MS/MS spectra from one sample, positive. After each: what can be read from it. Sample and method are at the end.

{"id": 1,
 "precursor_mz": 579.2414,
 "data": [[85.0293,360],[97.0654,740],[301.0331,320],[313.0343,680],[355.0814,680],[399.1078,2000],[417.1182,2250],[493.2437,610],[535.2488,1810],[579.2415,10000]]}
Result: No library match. No confident formula. Fragments with one fitting formula: 97.0654 C6H9O+. Collision energy 27.5.

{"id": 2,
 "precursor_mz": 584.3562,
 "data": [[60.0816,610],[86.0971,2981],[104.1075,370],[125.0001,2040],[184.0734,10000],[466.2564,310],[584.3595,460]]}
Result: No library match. Formula candidates: C27H55NO10P+ 0.65; C32H51NNaO7+ 0.35. The first would be C27H54NO10P as [M+H]+. Under C27H55NO10P+: main product ions: 184.0734 C5H15NO4P+, 125.0001 C2H6O4P+, 86.0971 C5H12N+, 60.0816 C3H10N+. Collision energy 27.5.

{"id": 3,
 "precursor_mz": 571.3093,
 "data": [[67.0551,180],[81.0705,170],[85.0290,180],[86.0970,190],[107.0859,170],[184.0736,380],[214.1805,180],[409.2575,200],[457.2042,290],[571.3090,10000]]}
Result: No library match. No confident formula. Losses from the precursor: C6H10O5 to 409.2575. Fragments with one fitting formula: 107.0859 C8H11+, 86.0970 C5H12N+, 85.0290 C4H5O2+, 81.0705 C6H9+. Collision energy 27.5.

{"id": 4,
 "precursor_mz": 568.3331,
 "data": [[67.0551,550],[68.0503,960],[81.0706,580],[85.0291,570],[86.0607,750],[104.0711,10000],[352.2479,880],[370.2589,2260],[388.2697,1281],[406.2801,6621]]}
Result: Likely formula C26H49NO12 ([M+H]+, ion C26H50NO12+). Likely class: Fatty Acyls. Collision energy 27.5.
Peak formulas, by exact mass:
  67.0551 = C5H7+
  68.0503 = C4H6N+
  81.0706 = C6H9+
  85.0291 = C4H5O2+
  86.0607 = C4H8NO+
  104.0711 = C4H10NO2+
  370.2589 = C20H36NO5+
  388.2697 = C20H38NO6+
  406.2801 = C20H40NO7+

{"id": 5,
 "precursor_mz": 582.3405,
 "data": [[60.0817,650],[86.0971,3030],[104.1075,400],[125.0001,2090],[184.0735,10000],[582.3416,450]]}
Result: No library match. Formula candidates: C27H53NO10P+ 0.60; C32H49NNaO7+ 0.36. The first would be C27H52NO10P as [M+H]+. Under C27H53NO10P+: fragments: 184.0735 C5H15NO4P+, 125.0001 C2H6O4P+, 104.1075 C5H14NO+, 86.0971 C5H12N+, 60.0817 C3H10N+. Collision energy 27.5.

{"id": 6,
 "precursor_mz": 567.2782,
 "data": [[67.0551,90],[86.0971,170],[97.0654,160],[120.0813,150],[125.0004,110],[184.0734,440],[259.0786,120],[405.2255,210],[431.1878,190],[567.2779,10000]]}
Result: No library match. No confident formula. Losses from the precursor: C6H10O5 to 405.2255. Fragments with one fitting formula: 120.0813 C8H10N+, 97.0654 C6H9O+, 86.0971 C5H12N+. Often a marker: 120.0813 (phenylalanine immonium); isomers are possible. Collision energy 27.5.

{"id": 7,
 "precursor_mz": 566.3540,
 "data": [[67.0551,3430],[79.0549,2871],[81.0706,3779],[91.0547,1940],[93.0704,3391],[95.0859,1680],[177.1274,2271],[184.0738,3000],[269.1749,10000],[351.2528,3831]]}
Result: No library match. Formula candidates: C27H52NO11+ 0.54. Under C27H52NO11+: peaks explained: 269.1749 C15H25O4+, 177.1274 C12H17O+, 95.0859 C7H11+, 93.0704 C7H9+, 91.0547 C7H7+, 81.0706 C6H9+, 79.0549 C6H7+, 67.0551 C5H7+. Collision energy 27.5.

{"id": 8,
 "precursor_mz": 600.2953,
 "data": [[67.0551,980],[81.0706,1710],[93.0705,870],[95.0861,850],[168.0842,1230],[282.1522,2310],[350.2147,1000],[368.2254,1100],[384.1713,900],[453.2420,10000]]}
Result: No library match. Formula candidates: C28H46N3O9S+ 0.20. Fragments with one fitting formula: 95.0861 C7H11+, 93.0705 C7H9+, 81.0706 C6H9+. Collision energy 27.5.

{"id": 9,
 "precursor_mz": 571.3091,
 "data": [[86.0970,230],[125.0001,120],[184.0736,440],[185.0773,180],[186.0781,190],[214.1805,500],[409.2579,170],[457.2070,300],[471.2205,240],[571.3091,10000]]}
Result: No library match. No confident formula. Losses from the precursor: C6H10O5 to 409.2579. Fragments with one fitting formula: 86.0970 C5H12N+. Collision energy 27.5.

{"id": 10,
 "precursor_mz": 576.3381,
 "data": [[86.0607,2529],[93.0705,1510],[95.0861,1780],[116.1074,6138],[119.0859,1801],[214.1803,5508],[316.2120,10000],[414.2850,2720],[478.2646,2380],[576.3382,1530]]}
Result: Ion formula probably C28H50NO11+. Collision energy 27.5.
Peak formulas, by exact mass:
  86.0607 = C4H8NO+
  93.0705 = C7H9+
  95.0861 = C7H11+
  116.1074 = C6H14NO+
  119.0859 = C9H11+
  214.1803 = C12H24NO2+
  316.2120 = C16H30NO5+
  414.2850 = C22H40NO6+
  478.2646 = C22H40NO10+ loss of C6H10O
  576.3382 = precursor

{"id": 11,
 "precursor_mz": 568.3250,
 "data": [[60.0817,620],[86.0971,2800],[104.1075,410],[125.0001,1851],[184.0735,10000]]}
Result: Tentatively the lipid PC 18:1;O2 (C26H50NO10P, [M+H]+). Collision energy 27.5.
Peak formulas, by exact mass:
  60.0817 = C3H10N+
  86.0971 = C5H12N+
  104.1075 = C5H14NO+
  125.0001 = C2H6O4P+
  184.0735 = C5H15NO4P+

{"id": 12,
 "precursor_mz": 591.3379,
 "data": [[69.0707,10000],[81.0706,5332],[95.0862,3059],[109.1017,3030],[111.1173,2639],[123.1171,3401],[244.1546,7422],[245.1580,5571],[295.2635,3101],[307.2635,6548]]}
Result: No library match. No confident formula. Fragments with one fitting formula: 123.1171 C9H15+, 111.1173 C8H15+, 109.1017 C8H13+, 95.0862 C7H11+, 81.0706 C6H9+. Collision energy 27.5.

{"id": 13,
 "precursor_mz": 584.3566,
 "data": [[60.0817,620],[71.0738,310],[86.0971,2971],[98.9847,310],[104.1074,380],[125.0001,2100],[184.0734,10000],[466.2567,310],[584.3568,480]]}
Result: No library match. Formula candidates: C27H55NO10P+ 0.73; C32H51NNaO7+ 0.23. The first would be C27H54NO10P as [M+H]+. Under C27H55NO10P+: main product ions: 184.0734 C5H15NO4P+, 125.0001 C2H6O4P+, 86.0971 C5H12N+, 60.0817 C3H10N+. Collision energy 27.5.

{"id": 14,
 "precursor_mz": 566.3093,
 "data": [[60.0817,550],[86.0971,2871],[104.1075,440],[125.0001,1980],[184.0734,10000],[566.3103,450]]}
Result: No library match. Formula candidates: C26H49NO10P+ 0.53; C31H45NNaO7+ 0.34. Under C26H49NO10P+: assigned ions: 184.0734 C5H15NO4P+, 125.0001 C2H6O4P+, 104.1075 C5H14NO+, 86.0971 C5H12N+, 60.0817 C3H10N+. Collision energy 27.5.

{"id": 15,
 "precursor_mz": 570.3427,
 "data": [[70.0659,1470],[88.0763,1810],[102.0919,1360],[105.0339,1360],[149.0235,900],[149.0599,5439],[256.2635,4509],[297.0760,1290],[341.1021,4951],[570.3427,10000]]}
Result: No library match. Formula candidates: C33H48NO7+ 0.87. Under C33H48NO7+: fragments: 341.1021 C19H17O6+, 297.0760 C17H13O5+, 256.2635 C16H34NO+, 149.0599 C9H9O2+, 149.0235 C8H5O3+, 105.0339 C7H5O+, 102.0919 C5H12NO+, 88.0763 C4H10NO+, 70.0659 C4H8N+. Collision energy 27.5.

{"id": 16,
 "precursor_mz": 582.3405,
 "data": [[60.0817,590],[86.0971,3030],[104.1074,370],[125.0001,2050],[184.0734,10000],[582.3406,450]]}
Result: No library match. Formula candidates: C27H53NO10P+ 0.63; C32H49NNaO7+ 0.34. The first would be C27H52NO10P as [M+H]+. Under C27H53NO10P+: fragment formulas: 184.0734 C5H15NO4P+, 125.0001 C2H6O4P+, 86.0971 C5H12N+, 60.0817 C3H10N+. Collision energy 27.5.

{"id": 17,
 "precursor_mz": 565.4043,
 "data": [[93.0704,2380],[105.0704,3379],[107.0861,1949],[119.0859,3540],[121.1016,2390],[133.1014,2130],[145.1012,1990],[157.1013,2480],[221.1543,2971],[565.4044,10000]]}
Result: [M+H]+ of C40H52O2; a weak lead is CC(C#CC1=C(C)CC(O)CC1(C)C)=CC=CC(C)=CC=CC=C(C)C=CC=C(C)C#CC1C(C)=CC(O)CC1(C)C or something close to it. Likely class: Prenol lipids. Collision energy 27.5.
Candidates, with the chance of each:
  violaxanthin, CC(C=CC=C(C)C=CC12OC1(C)CC(O)CC2(C)C)=CC=CC=C(C)C=CC=C(C)C=CC12OC1(C)CC(O)CC2(C)C as [M+H-2H2O]+ (5%)
  CC(C#CC1=C(C)CC(O)CC1(C)C)=CC=CC(C)=CC=CC=C(C)C=CC=C(C)C#CC1C(C)=CC(O)CC1(C)C as [M+H]+ (5%)
  other (90%)
Peak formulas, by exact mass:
  93.0704 = C7H9+
  105.0704 = C8H9+
  107.0861 = C8H11+
  119.0859 = C9H11+
  121.1016 = C9H13+
  133.1014 = C10H13+
  145.1012 = C11H13+
  157.1013 = C12H13+
  221.1543 = C14H21O2+
  565.4044 = precursor

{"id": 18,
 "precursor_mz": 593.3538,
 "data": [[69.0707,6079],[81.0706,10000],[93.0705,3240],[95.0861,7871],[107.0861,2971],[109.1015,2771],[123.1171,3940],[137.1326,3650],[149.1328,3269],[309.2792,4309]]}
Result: Likely formula C29H52O12 ([M+H]+, ion C29H53O12+). Collision energy 27.5.
Peak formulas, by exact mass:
  69.0707 = C5H9+
  81.0706 = C6H9+
  93.0705 = C7H9+
  95.0861 = C7H11+
  107.0861 = C8H11+
  109.1015 = C8H13+
  123.1171 = C9H15+
  137.1326 = C10H17+
  149.1328 = C11H17+
  309.2792 = C20H37O2+

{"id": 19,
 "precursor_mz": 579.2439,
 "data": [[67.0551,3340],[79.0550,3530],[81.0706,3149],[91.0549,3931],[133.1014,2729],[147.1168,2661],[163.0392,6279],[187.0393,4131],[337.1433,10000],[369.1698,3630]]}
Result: Ion formula probably C29H39O12+. Collision energy 27.5.
Peak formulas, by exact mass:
  67.0551 = C5H7+
  79.0550 = C6H7+
  81.0706 = C6H9+
  91.0549 = C7H7+
  133.1014 = C10H13+
  147.1168 = C11H15+
  163.0392 = C9H7O3+
  187.0393 = C11H7O3+
  337.1433 = C21H21O4+
  369.1698 = C22H25O5+

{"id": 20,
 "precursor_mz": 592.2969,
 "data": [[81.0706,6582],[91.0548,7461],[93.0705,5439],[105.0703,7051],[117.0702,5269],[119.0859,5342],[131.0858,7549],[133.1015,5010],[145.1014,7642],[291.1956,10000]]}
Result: Ion formula probably C27H46NO13+. Collision energy 27.5.
Peak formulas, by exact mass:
  81.0706 = C6H9+
  91.0548 = C7H7+
  93.0705 = C7H9+
  105.0703 = C8H9+
  117.0702 = C9H9+
  119.0859 = C9H11+
  131.0858 = C10H11+
  133.1015 = C10H13+
  145.1014 = C11H13+
  291.1956 = C18H27O3+

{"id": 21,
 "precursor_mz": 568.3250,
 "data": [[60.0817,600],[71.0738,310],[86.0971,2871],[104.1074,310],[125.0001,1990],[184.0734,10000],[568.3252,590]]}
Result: Tentatively the lipid PC 18:1;O2 (C26H50NO10P, [M+H]+). Collision energy 27.5.
Peak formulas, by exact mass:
  60.0817 = C3H10N+
  86.0971 = C5H12N+
  125.0001 = C2H6O4P+
  184.0734 = C5H15NO4P+
  568.3252 = precursor

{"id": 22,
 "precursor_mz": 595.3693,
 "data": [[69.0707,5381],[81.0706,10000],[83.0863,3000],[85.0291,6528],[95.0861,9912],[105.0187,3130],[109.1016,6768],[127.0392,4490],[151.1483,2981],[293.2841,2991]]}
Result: Likely formula C29H54O12 ([M+H]+, ion C29H55O12+). Collision energy 27.5.
Peak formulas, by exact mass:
  69.0707 = C5H9+
  81.0706 = C6H9+
  83.0863 = C6H11+
  85.0291 = C4H5O2+
  95.0861 = C7H11+
  105.0187 = C3H5O4+
  109.1016 = C8H13+
  127.0392 = C6H7O3+
  151.1483 = C11H19+
  293.2841 = C20H37O+

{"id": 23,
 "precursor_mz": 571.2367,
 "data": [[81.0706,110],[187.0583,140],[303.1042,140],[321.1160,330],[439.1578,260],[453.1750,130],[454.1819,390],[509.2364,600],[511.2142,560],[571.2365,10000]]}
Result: Ion formula probably C25H40NaO13+. Collision energy 27.5.
Peak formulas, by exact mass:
  81.0706 = C6H9+
  187.0583 = C6H12NaO5+
  321.1160 = C11H22NaO9+
  439.1578 = C19H28NaO10+
  453.1750 = C20H30NaO10+
  454.1819 = C20H31NaO10+•
  509.2364 = C24H38NaO10+ loss of CH2O3
  571.2365 = precursor

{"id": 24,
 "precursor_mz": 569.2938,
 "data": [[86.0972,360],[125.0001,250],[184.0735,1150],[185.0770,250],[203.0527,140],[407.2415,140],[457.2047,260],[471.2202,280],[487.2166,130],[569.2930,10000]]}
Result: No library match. No confident formula. Losses from the precursor: C6H10O5 to 407.2415. Fragments with one fitting formula: 86.0972 C5H12N+. Collision energy 27.5.

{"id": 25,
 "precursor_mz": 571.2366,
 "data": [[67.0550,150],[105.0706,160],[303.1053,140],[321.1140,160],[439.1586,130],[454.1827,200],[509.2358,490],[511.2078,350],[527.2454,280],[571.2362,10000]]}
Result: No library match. No confident formula. Fragments with one fitting formula: 105.0706 C8H9+. Collision energy 27.5.

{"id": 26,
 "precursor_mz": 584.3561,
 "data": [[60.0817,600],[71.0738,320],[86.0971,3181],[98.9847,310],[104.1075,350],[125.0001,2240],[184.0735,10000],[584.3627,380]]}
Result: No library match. Formula candidates: C27H55NO10P+ 0.62; C32H51NNaO7+ 0.34. The first would be C27H54NO10P as [M+H]+. Under C27H55NO10P+: peaks explained: 184.0735 C5H15NO4P+, 125.0001 C2H6O4P+, 86.0971 C5H12N+, 60.0817 C3H10N+. Collision energy 27.5.

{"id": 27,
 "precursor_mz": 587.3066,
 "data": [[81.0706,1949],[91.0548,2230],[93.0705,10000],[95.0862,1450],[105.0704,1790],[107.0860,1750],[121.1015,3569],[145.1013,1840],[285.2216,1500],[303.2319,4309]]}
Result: Ion formula probably C29H47O12+. Collision energy 27.5.
Peak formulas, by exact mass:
  81.0706 = C6H9+
  91.0548 = C7H7+
  93.0705 = C7H9+
  95.0862 = C7H11+
  105.0704 = C8H9+
  107.0860 = C8H11+
  121.1015 = C9H13+
  145.1013 = C11H13+
  285.2216 = C20H29O+
  303.2319 = C20H31O2+

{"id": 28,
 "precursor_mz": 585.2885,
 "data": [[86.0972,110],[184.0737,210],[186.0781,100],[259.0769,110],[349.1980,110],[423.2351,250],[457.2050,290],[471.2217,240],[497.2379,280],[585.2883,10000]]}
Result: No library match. No confident formula. Losses from the precursor: C6H10O5 to 423.2351. Fragments with one fitting formula: 86.0972 C5H12N+. Collision energy 27.5.

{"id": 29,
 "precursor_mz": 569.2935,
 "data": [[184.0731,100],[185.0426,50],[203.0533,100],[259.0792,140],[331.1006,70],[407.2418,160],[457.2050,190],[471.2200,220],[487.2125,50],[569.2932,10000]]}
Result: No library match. Formula candidates: C27H46NaO11+ 0.58; C33H45O6S+ 0.36. The first would be C27H46O11 as [M+Na]+. Under C27H46NaO11+: peaks explained: 471.2200 C21H36NaO10+, 457.2050 C20H34NaO10+, 407.2418 C21H36NaO6+, 331.1006 C12H20NaO9+, 259.0792 C9H16NaO7+, 203.0533 C6H12NaO6+, 185.0426 C6H10NaO5+. Losses from the precursor: C6H10O5 to 407.2418. Collision energy 27.5.

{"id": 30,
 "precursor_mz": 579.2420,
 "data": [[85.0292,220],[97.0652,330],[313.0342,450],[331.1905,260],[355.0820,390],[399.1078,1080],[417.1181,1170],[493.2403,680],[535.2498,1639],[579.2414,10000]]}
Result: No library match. No confident formula. Fragments with one fitting formula: 97.0652 C6H9O+, 85.0292 C4H5O2+. Collision energy 27.5.

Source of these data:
Source given for the study: Calystegia hederacea
MS platform: Q Exactive
Project: Reference metabolome of Calystegia hederacea, several tissues, redundant spectra removed
